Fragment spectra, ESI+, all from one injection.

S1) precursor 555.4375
57.0704 50 C4H9+
71.0859 65 C5H11+
107.0492 38
162.1278 40 C11H16N+
163.1119 98 C11H15O+
181.1224 242 C11H17O2+
190.1227 154 C12H16NO+
208.1334 214 C12H18NO2+
218.1178 57 C13H16NO2+
236.1284 999 C13H18NO3+
237.1318 133
254.1389 877 C13H20NO4+
255.1423 107
366.2643 40
ID: Best ion formula, uncertain: C31H59N2O6+. Retention time: 429 s.

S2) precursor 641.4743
121.1013 38
189.1276 54 C13H17O+
207.1381 157 C13H19O2+
216.1385 101 C14H18NO+
234.1491 472 C14H20NO2+
235.1333 69 C14H19O3+
235.1522 68
244.1335 38
262.1440 229 C15H20NO3+
280.1546 999 C15H22NO4+
281.1387 89 C15H21O5+
281.1578 146
298.1651 162 C15H24NO5+
320.1499 42 C17H22NO5+
ID: Best ion formula, uncertain: C35H65N2O8+. Retention time: 429 s.

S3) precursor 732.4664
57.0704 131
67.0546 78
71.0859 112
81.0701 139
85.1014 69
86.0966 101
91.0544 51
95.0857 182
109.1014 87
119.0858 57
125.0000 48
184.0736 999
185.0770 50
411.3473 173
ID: Low-mass fragments fit 119.0858 C9H11+, 109.1014 C8H13+, 95.0857 C7H11+, 91.0544 C7H7+, 86.0966 C5H12N+, 85.1014 C6H13+, 81.0701 C6H9+, 71.0859 C5H11+, 67.0546 C5H7+, 57.0704 C4H9+. Tentative formulas, best first: C39H67NNaO10+ 0.35. Retention time: 430 s.

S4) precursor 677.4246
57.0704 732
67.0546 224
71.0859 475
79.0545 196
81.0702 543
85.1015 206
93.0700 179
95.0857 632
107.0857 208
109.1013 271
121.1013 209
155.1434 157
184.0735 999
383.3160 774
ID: Low-mass fragments fit 155.1434 C10H19O+, 121.1013 C9H13+, 109.1013 C8H13+, 107.0857 C8H11+, 95.0857 C7H11+, 93.0700 C7H9+, 85.1015 C6H13+, 81.0702 C6H9+, 79.0545 C6H7+, 71.0859 C5H11+, 67.0546 C5H7+, 57.0704 C4H9+. Retention time: 430 s.

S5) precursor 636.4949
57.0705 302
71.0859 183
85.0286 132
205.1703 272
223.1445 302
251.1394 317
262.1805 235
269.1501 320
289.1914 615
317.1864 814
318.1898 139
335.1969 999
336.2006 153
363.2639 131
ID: Low-mass fragments fit 85.0286 C4H5O2+, 71.0859 C5H11+, 57.0705 C4H9+. Tentative formulas, best first: C36H66N3O6+ 0.43. Retention time: 431 s.

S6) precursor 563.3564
57.0704 124 C4H9+
71.0859 134 C5H11+
91.8917 63
105.0700 81 C8H9+
133.0649 171 C9H9O+
135.0805 79 C9H11O+
151.0756 244 C9H11O2+
153.0912 69 C9H13O2+
179.0704 482 C10H11O3+
180.0739 112
197.0809 999 C10H13O4+
198.0844 144
305.1866 107
563.3583 173 C30H52NaO8+ precursor
ID: Ion C30H52NaO8+, likely [M+Na]+ of C30H52O8; structure open. Another ion of the same compound would help confirm this. Retention time: 431 s.

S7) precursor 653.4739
57.0704 184 C4H9+
71.0859 122 C5H11+
81.0701 132 C6H9+
95.0856 167 C7H11+
201.1274 135 C14H17O+
228.1386 173 C15H18NO+
246.1491 356 C15H20NO2+
247.1333 146 C15H19O3+
256.1335 109 C16H18NO2+
274.1440 200 C16H20NO3+
292.1546 999 C16H22NO4+
293.1582 153
310.1652 409 C16H24NO5+
355.2849 161 C21H39O4+
ID: Best ion formula, uncertain: C36H65N2O8+. Retention time: 433 s.

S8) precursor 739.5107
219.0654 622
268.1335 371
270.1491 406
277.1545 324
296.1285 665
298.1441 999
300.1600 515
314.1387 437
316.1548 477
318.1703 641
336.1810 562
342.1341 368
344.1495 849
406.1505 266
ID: Tentative formulas, best first: C40H71N2O10+ 0.59. Under C40H71N2O10+: main product ions: 406.1505 C20H24NO8+, 344.1495 C19H22NO5+, 342.1341 C19H20NO5+, 336.1810 C18H26NO5+, 318.1703 C18H24NO4+, 316.1548 C18H22NO4+, 314.1387 C18H20NO4+, 300.1600 C18H22NO3+, 298.1441 C18H20NO3+, 296.1285 C18H18NO3+, 277.1545 C15H21N2O3+, 270.1491 C17H20NO2+, 268.1335 C17H18NO2+, 219.0654 C12H11O4+. Retention time: 434 s.

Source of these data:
Source: Mus musculus
Mass spectrometer: Q Exactive
Method: C18 positive mode DDA Q Exactive
Dataset: Maternal Infant Mouse Antibiotics
Repository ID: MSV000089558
